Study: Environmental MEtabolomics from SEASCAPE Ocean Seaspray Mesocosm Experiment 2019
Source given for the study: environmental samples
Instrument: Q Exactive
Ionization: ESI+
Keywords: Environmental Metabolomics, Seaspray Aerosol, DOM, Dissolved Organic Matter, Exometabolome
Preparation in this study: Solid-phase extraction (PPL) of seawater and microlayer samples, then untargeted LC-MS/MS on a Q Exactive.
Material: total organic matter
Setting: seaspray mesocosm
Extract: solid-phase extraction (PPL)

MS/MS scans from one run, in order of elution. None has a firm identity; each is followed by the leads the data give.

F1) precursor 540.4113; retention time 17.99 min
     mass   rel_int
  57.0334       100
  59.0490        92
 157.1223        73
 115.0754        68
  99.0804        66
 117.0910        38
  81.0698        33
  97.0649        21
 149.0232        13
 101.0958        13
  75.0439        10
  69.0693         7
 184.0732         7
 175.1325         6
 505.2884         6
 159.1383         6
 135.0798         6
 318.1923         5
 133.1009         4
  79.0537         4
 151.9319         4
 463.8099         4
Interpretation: Likely formula C27H54O9 ([M+NH4]+, ion C27H58NO9+). Likely class: Organooxygen compounds.
Chance of each structure for C27H54O9 [M+NH4]+: C=CCOCC(C)OCC(C)OCC(C)OCC(C)OCC(C)OCC(C)OCC(C)OCC(C)O (in silico) 19% | C=CCOC(C)COC(C)COC(C)COC(C)COC(C)COC(C)COC(C)COC(C)CO (in silico) 3% | not listed 78%

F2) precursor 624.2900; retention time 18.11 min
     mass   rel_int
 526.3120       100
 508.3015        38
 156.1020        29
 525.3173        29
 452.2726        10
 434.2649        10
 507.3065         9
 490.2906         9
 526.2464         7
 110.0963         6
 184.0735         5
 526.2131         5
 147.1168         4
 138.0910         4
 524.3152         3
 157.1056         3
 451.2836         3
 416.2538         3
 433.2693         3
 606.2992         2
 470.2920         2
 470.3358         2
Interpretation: Precursor loses H3PO4 to 526.3120. Low-mass fragments fit 156.1020 C8H14NO2+, 110.0963 C7H12N+.

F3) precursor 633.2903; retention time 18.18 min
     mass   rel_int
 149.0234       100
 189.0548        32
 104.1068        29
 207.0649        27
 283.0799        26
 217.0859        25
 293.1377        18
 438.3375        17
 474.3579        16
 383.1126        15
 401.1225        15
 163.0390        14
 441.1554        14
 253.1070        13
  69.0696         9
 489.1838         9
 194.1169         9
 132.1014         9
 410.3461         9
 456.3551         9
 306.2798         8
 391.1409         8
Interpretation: Ion formula probably C33H45O12+.

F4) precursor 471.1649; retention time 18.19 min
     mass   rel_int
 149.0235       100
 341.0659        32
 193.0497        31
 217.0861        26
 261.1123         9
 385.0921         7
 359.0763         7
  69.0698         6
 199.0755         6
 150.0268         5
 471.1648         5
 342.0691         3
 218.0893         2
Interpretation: Ion formula probably C25H27O9+. May be an in-source fragment.

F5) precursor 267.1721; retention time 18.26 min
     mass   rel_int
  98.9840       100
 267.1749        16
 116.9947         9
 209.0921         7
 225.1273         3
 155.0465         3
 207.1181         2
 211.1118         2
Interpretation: Likely Tributyl phosphate, CCCCOP(=O)(OCCCC)OCCCC (C12H27O4P, [M+H]+). Likely class: Organic phosphoric acids and derivatives. A better scan would help confirm this.
Chance of each structure for C12H27O4P [M+H]+: Tributyl phosphate, CCCCOP(=O)(OCCCC)OCCCC 76% | Triisobutyl phosphate, CC(C)COP(=O)(OCC(C)C)OCC(C)C 3% | not listed 21%

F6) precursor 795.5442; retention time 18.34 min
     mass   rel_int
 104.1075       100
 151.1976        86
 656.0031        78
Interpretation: Ion formula probably C39H80NaO14+. Another ion of the same compound would help confirm this.

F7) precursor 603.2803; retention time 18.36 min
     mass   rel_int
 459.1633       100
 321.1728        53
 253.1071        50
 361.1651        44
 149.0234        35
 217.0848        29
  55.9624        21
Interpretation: Ion formula probably C32H43O11+. Another ion of the same compound would help confirm this.

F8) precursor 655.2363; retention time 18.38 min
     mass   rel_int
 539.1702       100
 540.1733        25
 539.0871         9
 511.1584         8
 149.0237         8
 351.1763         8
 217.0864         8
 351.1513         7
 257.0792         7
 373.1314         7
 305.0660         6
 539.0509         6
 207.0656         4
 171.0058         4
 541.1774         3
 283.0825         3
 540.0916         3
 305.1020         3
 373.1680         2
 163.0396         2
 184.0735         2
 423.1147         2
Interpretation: Ion formula probably C32H40NaO13+. A better scan would help confirm this.
